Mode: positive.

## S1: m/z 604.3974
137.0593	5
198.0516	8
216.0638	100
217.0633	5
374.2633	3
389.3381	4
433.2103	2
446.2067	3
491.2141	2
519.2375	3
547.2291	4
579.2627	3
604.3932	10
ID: Ranked ion formulas (unconfirmed): C33H54N3O7+ 0.13. RT = 9.2 min

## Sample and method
Sample origin: Mus musculus
Mass spectrometer: maXis
Preparation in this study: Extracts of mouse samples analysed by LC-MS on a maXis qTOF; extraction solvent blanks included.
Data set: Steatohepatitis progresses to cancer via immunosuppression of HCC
